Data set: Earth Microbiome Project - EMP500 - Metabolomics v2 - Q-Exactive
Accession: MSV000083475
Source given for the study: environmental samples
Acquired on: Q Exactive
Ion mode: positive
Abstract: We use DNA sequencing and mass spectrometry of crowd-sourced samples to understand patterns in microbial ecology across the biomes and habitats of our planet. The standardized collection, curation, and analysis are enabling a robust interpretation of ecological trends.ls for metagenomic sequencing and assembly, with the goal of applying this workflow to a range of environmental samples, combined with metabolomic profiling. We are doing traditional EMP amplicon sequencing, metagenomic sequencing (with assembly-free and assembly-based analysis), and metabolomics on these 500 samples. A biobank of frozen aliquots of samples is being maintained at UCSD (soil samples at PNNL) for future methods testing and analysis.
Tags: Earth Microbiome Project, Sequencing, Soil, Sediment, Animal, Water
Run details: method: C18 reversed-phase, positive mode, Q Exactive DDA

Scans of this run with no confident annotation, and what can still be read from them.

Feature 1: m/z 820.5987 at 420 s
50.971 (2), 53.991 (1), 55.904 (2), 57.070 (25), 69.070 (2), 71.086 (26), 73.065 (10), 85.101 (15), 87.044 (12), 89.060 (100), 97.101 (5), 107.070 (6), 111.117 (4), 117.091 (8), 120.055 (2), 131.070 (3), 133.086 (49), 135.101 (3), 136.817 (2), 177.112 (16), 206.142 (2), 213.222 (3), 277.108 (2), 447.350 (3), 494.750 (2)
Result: Ion C40H86NO15+, likely [M+NH4]+ of C40H82O15; structure open.
Annotated peaks: 57.070 = C4H9+ | 71.086 = C5H11+ | 73.065 = C4H9O+ | 85.101 = C6H13+ | 87.044 = C4H7O2+ | 89.060 = C4H9O2+ | 97.101 = C7H13+ | 107.070 = C4H11O3+ | 111.117 = C8H15+ | 117.091 = C6H13O2+ | 133.086 = C6H13O3+ | 177.112 = C8H17O4+
Chance of each structure for C40H82O15 [M+NH4]+: CCCCCCCCCCCCOCCOCCOCCOCCOCCOCCOCCOCCOCCOCCOCCOCCOCCOCCO 0.30 | other 0.70

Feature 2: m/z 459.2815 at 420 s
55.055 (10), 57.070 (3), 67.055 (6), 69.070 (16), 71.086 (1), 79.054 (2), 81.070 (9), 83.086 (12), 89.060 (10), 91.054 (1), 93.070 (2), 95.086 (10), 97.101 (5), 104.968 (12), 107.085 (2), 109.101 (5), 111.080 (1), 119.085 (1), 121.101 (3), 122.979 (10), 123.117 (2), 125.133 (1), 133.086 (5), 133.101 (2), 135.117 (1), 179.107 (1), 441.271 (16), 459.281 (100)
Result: Mass differences fit H2O to 441.271. Fragments with one fitting formula: 135.117 C10H15+, 133.101 C10H13+, 133.086 C6H13O3+, 125.133 C9H17+, 123.117 C9H15+, 119.085 C9H11+, 111.080 C7H11O+, 109.101 C8H13+, 107.085 C8H11+, 97.101 C7H13+, 95.086 C7H11+, 93.070 C7H9+, 91.054 C7H7+, 89.060 C4H9O2+, 83.086 C6H11+, 81.070 C6H9+, 79.054 C6H7+, 71.086 C5H11+, 69.070 C5H9+, 67.055 C5H7+, 57.070 C4H9+, 55.055 C4H7+. No formula scored well. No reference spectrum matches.

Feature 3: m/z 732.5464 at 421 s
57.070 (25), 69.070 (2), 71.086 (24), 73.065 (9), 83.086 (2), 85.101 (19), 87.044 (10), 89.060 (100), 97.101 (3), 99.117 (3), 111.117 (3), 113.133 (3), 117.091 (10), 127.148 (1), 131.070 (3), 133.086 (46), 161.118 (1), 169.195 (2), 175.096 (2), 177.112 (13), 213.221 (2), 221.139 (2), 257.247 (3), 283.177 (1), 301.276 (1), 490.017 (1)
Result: Tentatively CCCCCCCCCCCCOCCOCCOCCOCCOCCOCCOCCOCCOCCOCCOCCOCCO or a related isomer (C36H74O13, [M+NH4]+). Class: Organooxygen compounds.
Annotated peaks: 57.070 = C4H9+ | 71.086 = C5H11+ | 73.065 = C4H9O+ | 85.101 = C6H13+ | 87.044 = C4H7O2+ | 89.060 = C4H9O2+ | 117.091 = C6H13O2+ | 133.086 = C6H13O3+ | 177.112 = C8H17O4+
Chance of each structure for C36H74O13 [M+NH4]+: CCCCCCCCCCCCOCCOCCOCCOCCOCCOCCOCCOCCOCCOCCOCCOCCO 0.53 | other 0.47

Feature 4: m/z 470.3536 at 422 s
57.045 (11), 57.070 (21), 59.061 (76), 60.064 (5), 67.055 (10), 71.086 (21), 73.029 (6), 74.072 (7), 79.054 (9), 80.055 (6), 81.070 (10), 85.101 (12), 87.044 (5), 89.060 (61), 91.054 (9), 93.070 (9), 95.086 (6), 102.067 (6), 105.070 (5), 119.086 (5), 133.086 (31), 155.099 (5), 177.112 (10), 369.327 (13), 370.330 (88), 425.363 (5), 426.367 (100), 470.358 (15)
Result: Fragments with one fitting formula: 133.086 C6H13O3+, 95.086 C7H11+, 93.070 C7H9+, 91.054 C7H7+, 89.060 C4H9O2+, 87.044 C4H7O2+, 85.101 C6H13+, 81.070 C6H9+, 79.054 C6H7+, 74.072 C2H8N3+, 73.029 C3H5O2+, 71.086 C5H11+, 67.055 C5H7+, 59.061 C2H7N2+, 57.070 C4H9+, 57.045 C2H5N2+. No formula scored well. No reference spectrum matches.

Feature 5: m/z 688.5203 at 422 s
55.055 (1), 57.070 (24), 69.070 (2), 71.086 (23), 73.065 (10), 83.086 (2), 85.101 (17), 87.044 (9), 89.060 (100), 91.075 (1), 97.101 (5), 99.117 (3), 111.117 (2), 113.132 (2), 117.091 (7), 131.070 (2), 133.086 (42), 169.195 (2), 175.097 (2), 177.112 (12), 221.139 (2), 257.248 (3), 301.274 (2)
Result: Tentatively CCCCCCCCCCCCOCCOCCOCCOCCOCCOCCOCCOCCOCCOCCOCCO or a related isomer (C34H70O12, [M+NH4]+). Class: Organooxygen compounds.
Annotated peaks: 57.070 = C4H9+ | 71.086 = C5H11+ | 73.065 = C4H9O+ | 85.101 = C6H13+ | 87.044 = C4H7O2+ | 89.060 = C4H9O2+ | 97.101 = C7H13+ | 117.091 = C6H13O2+ | 133.086 = C6H13O3+ | 177.112 = C8H17O4+
Chance of each structure for C34H70O12 [M+NH4]+: CCCCCCCCCCCCOCCOCCOCCOCCOCCOCCOCCOCCOCCOCCOCCO 0.57 | other 0.43

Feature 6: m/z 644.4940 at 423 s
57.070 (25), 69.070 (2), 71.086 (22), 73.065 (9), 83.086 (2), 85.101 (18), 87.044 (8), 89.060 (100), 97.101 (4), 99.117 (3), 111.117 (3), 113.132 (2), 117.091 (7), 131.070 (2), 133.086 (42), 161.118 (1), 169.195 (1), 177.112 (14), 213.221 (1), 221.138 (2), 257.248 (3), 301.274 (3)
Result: Tentatively CCCCCCCCCCCCOCCOCCOCCOCCOCCOCCOCCOCCOCCOCCO or a related isomer (C32H66O11, [M+NH4]+). Class: Organooxygen compounds.
Annotated peaks: 57.070 = C4H9+ | 71.086 = C5H11+ | 73.065 = C4H9O+ | 85.101 = C6H13+ | 87.044 = C4H7O2+ | 89.060 = C4H9O2+ | 117.091 = C6H13O2+ | 133.086 = C6H13O3+ | 177.112 = C8H17O4+
Chance of each structure for C32H66O11 [M+NH4]+: CCCCCCCCCCCCOCCOCCOCCOCCOCCOCCOCCOCCOCCOCCO 0.54 | other 0.46

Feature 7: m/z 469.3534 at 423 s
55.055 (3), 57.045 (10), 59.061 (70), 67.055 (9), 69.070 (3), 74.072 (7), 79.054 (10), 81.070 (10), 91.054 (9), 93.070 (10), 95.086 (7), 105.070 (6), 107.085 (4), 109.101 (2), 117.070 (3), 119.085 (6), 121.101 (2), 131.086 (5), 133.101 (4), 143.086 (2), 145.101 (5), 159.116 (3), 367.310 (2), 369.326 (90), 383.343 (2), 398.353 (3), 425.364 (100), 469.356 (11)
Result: Mass differences fit CO2 to 425.364. Fragments with one fitting formula: 145.101 C11H13+, 119.085 C9H11+, 105.070 C8H9+, 95.086 C7H11+, 93.070 C7H9+, 91.054 C7H7+, 81.070 C6H9+, 79.054 C6H7+, 74.072 C2H8N3+, 67.055 C5H7+, 59.061 C2H7N2+, 57.045 C2H5N2+. Tentative formulas, best first: C28H45N4O2+ (score 0.39, explains 100%). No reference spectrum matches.

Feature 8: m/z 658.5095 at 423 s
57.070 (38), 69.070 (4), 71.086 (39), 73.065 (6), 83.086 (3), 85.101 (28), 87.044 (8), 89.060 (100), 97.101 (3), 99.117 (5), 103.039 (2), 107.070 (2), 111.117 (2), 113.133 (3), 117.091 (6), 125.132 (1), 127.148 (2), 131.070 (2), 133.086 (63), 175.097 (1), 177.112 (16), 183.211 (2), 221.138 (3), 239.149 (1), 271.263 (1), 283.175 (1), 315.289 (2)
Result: Tentatively C13-Alcohol-10-ethoxylate, CCCCCCCCCCCCCOCCOCCOCCOCCOCCOCCOCCOCCOCCOCCO or a related isomer (C33H68O11, [M+NH4]+). Class: Organooxygen compounds.
Annotated peaks: 57.070 = C4H9+ | 69.070 = C5H9+ | 71.086 = C5H11+ | 73.065 = C4H9O+ | 85.101 = C6H13+ | 87.044 = C4H7O2+ | 89.060 = C4H9O2+ | 99.117 = C7H15+ | 117.091 = C6H13O2+ | 133.086 = C6H13O3+ | 177.112 = C8H17O4+
Chance of each structure for C33H68O11 [M+NH4]+: C13-Alcohol-10-ethoxylate, CCCCCCCCCCCCCOCCOCCOCCOCCOCCOCCOCCOCCOCCOCCO 0.38 | CC(C)CCCCCCCCCCOCCOCCOCCOCCOCCOCCOCCOCCOCCOCCO 0.04 | other 0.58

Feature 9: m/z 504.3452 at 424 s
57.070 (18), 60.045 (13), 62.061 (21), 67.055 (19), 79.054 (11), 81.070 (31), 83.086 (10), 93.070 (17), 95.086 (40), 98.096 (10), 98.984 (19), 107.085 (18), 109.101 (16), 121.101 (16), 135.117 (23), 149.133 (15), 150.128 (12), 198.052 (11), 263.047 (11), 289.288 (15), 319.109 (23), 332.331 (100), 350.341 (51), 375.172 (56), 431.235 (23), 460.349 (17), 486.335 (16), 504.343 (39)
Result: Mass differences fit H2O to 486.335. Fragments with one fitting formula: 150.128 C10H16N+, 149.133 C11H17+, 135.117 C10H15+, 109.101 C8H13+, 107.085 C8H11+, 98.096 C6H12N+, 95.086 C7H11+, 93.070 C7H9+, 83.086 C6H11+, 81.070 C6H9+, 79.054 C6H7+, 67.055 C5H7+, 62.061 C2H8NO+, 60.045 C2H6NO+, 57.070 C4H9+. No formula scored well. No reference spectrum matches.

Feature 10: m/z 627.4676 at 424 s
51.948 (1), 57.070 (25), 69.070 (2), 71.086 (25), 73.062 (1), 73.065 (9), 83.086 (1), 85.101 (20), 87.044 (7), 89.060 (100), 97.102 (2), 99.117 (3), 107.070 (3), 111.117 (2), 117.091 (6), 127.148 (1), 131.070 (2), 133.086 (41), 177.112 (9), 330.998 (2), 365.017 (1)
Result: Tentatively CCCCCCCCCCCCOCCOCCOCCOCCOCCOCCOCCOCCOCCOCCO or a related isomer (C32H66O11, [M+H]+). Class: Organooxygen compounds.
Annotated peaks: 57.070 = C4H9+ | 71.086 = C5H11+ | 73.065 = C4H9O+ | 85.101 = C6H13+ | 87.044 = C4H7O2+ | 89.060 = C4H9O2+ | 117.091 = C6H13O2+ | 133.086 = C6H13O3+ | 177.112 = C8H17O4+
Chance of each structure for C32H66O11 [M+H]+: CCCCCCCCCCCCOCCOCCOCCOCCOCCOCCOCCOCCOCCOCCO 0.54 | other 0.46

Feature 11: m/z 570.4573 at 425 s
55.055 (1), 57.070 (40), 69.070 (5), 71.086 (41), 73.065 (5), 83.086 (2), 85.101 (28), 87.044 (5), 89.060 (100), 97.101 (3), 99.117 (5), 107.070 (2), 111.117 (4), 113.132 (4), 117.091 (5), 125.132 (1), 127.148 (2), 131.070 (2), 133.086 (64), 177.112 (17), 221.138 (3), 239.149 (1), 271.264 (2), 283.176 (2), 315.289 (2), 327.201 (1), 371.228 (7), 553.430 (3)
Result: Tentatively CCCCCCCCCCCCCOCCOCCOCCOCCOCCOCCOCCOCCO or a related isomer (C29H60O9, [M+NH4]+). Class: Organooxygen compounds.
Annotated peaks: 57.070 = C4H9+ | 69.070 = C5H9+ | 71.086 = C5H11+ | 73.065 = C4H9O+ | 85.101 = C6H13+ | 87.044 = C4H7O2+ | 89.060 = C4H9O2+ | 99.117 = C7H15+ | 111.117 = C8H15+ | 117.091 = C6H13O2+ | 133.086 = C6H13O3+ | 177.112 = C8H17O4+ | 371.228 = C16H35O9+ (C13H29N lost)
Chance of each structure for C29H60O9 [M+NH4]+: CCCCCCCCCCCCCOCCOCCOCCOCCOCCOCCOCCOCCO 0.41 | CC(C)CCCCCCCCCCOCCOCCOCCOCCOCCOCCOCCOCCO 0.10 | other 0.49

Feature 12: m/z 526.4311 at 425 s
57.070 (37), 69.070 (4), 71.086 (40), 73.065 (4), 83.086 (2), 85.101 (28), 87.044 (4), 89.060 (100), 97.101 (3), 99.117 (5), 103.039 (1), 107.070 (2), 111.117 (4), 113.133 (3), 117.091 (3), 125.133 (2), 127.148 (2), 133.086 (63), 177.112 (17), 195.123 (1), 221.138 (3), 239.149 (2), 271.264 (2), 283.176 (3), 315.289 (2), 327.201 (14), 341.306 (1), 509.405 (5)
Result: Tentatively CCCCCCCCCCCCCOCCOCCOCCOCCOCCOCCOCCO or a related isomer (C27H56O8, [M+NH4]+). Class: Organooxygen compounds.
Annotated peaks: 57.070 = C4H9+ | 71.086 = C5H11+ | 85.101 = C6H13+ | 87.044 = C4H7O2+ | 99.117 = C7H15+ | 111.117 = C8H15+ | 327.201 = C14H31O8+ (C13H29N lost) | 509.405 = C27H57O8+ (NH3 lost)
Chance of each structure for C27H56O8 [M+NH4]+: CCCCCCCCCCCCCOCCOCCOCCOCCOCCOCCOCCO 0.69 | CC(C)CCCCCCCCCCOCCOCCOCCOCCOCCOCCOCCO 0.04 | other 0.27

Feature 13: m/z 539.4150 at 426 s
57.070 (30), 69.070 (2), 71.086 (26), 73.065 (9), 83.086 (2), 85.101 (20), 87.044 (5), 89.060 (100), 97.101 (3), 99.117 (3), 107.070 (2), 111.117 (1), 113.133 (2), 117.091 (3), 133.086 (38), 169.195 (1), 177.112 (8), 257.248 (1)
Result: Likely Octaethylene glycol monododecyl ether, CCCCCCCCCCCCOCCOCCOCCOCCOCCOCCOCCOCCO or a close isomer (C28H58O9, [M+H]+). Class: Organooxygen compounds.
Annotated peaks: 57.070 = C4H9+ | 71.086 = C5H11+ | 73.065 = C4H9O+ | 85.101 = C6H13+ | 87.044 = C4H7O2+ | 89.060 = C4H9O2+ | 133.086 = C6H13O3+ | 177.112 = C8H17O4+
Chance of each structure for C28H58O9 [M+H]+: Octaethylene glycol monododecyl ether, CCCCCCCCCCCCOCCOCCOCCOCCOCCOCCOCCOCCO 0.72 | other 0.28

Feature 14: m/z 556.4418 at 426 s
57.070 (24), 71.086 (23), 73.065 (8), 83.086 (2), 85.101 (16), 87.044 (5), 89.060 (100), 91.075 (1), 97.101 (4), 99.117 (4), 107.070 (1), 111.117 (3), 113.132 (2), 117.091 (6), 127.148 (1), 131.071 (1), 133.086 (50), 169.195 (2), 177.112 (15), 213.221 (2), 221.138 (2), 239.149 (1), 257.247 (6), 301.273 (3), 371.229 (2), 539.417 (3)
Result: Likely Octaethylene glycol monododecyl ether, CCCCCCCCCCCCOCCOCCOCCOCCOCCOCCOCCOCCO or a close isomer (C28H58O9, [M+NH4]+). Class: Organooxygen compounds.
Annotated peaks: 57.070 = C4H9+ | 71.086 = C5H11+ | 73.065 = C4H9O+ | 85.101 = C6H13+ | 87.044 = C4H7O2+ | 89.060 = C4H9O2+ | 97.101 = C7H13+ | 99.117 = C7H15+ | 117.091 = C6H13O2+ | 133.086 = C6H13O3+ | 177.112 = C8H17O4+ | 257.247 = C16H33O2+
Chance of each structure for C28H58O9 [M+NH4]+: Octaethylene glycol monododecyl ether, CCCCCCCCCCCCOCCOCCOCCOCCOCCOCCOCCOCCO 0.74 | other 0.26

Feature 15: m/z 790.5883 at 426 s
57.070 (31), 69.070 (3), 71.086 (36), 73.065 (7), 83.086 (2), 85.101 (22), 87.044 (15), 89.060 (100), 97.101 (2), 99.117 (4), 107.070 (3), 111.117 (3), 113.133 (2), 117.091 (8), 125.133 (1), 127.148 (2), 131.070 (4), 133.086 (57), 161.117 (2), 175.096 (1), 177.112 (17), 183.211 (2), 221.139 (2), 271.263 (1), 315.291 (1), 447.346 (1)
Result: Ion C39H84NO14+, likely [M+NH4]+ of C39H80O14; structure open. Class: Organooxygen compounds.
Annotated peaks: 57.070 = C4H9+ | 71.086 = C5H11+ | 73.065 = C4H9O+ | 85.101 = C6H13+ | 87.044 = C4H7O2+ | 89.060 = C4H9O2+ | 117.091 = C6H13O2+ | 133.086 = C6H13O3+ | 177.112 = C8H17O4+
Chance of each structure for C39H80O14 [M+NH4]+: CCCCCCCCCCCCCOCCOCCOCCOCCOCCOCCOCCOCCOCCOCCOCCOCCOCCO 0.26 | CC(C)CCCCCCCCCCOCCOCCOCCOCCOCCOCCOCCOCCOCCOCCOCCOCCOCCO 0.05 | other 0.69

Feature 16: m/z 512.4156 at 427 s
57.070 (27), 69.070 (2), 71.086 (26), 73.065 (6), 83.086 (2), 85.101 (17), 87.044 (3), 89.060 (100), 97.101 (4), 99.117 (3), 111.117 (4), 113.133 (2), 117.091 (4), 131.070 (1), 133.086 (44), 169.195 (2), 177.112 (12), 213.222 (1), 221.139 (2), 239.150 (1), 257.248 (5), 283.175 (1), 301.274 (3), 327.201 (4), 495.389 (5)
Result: Tentatively Dodecylheptaglycol, CCCCCCCCCCCCOCCOCCOCCOCCOCCOCCOCCO or a related isomer (C26H54O8, [M+NH4]+). Class: Organooxygen compounds.
Annotated peaks: 57.070 = C4H9+ | 71.086 = C5H11+ | 73.065 = C4H9O+ | 85.101 = C6H13+ | 89.060 = C4H9O2+ | 97.101 = C7H13+ | 133.086 = C6H13O3+ | 177.112 = C8H17O4+ | 257.248 = C16H33O2+ | 327.201 = C14H31O8+ (C12H27N lost) | 495.389 = C26H55O8+ (NH3 lost)
Chance of each structure for C26H54O8 [M+NH4]+: Dodecylheptaglycol, CCCCCCCCCCCCOCCOCCOCCOCCOCCOCCOCCO 0.54 | other 0.46

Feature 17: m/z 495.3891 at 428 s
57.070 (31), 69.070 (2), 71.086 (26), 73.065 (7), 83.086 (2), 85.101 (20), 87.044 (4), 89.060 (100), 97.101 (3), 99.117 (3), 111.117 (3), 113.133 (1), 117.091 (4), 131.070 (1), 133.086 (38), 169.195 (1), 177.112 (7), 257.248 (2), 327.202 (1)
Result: Tentatively Dodecylheptaglycol, CCCCCCCCCCCCOCCOCCOCCOCCOCCOCCOCCO or a related isomer (C26H54O8, [M+H]+). Class: Organooxygen compounds.
Annotated peaks: 57.070 = C4H9+ | 71.086 = C5H11+ | 73.065 = C4H9O+ | 85.101 = C6H13+ | 89.060 = C4H9O2+ | 133.086 = C6H13O3+ | 177.112 = C8H17O4+
Chance of each structure for C26H54O8 [M+H]+: Dodecylheptaglycol, CCCCCCCCCCCCOCCOCCOCCOCCOCCOCCOCCO 0.51 | other 0.49

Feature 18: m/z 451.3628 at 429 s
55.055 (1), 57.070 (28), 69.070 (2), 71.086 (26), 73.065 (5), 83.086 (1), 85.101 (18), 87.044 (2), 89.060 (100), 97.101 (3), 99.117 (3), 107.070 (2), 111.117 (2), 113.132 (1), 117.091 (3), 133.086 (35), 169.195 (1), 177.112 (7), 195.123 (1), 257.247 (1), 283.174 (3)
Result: Tentatively Hexaethylene glycol monododecyl ether, CCCCCCCCCCCCOCCOCCOCCOCCOCCOCCO or a related isomer (C24H50O7, [M+H]+). Class: Organooxygen compounds.
Annotated peaks: 57.070 = C4H9+ | 71.086 = C5H11+ | 73.065 = C4H9O+ | 85.101 = C6H13+
Chance of each structure for C24H50O7 [M+H]+: Hexaethylene glycol monododecyl ether, CCCCCCCCCCCCOCCOCCOCCOCCOCCOCCO 0.56 | other 0.44

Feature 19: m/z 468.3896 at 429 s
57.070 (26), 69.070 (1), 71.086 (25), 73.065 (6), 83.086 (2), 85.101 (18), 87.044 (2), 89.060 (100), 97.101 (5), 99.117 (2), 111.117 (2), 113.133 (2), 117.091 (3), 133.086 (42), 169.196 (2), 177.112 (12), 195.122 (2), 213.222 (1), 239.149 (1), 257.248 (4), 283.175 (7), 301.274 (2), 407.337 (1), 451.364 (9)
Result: Tentatively Hexaethylene glycol monododecyl ether, CCCCCCCCCCCCOCCOCCOCCOCCOCCOCCO or a related isomer (C24H50O7, [M+NH4]+). Class: Organooxygen compounds.
Annotated peaks: 57.070 = C4H9+ | 71.086 = C5H11+ | 73.065 = C4H9O+ | 85.101 = C6H13+ | 97.101 = C7H13+ | 257.248 = C16H33O2+ | 283.175 = C12H27O7+ (C12H27N lost) | 451.364 = C24H51O7+ (NH3 lost)
Chance of each structure for C24H50O7 [M+NH4]+: Hexaethylene glycol monododecyl ether, CCCCCCCCCCCCOCCOCCOCCOCCOCCOCCO 0.57 | other 0.43
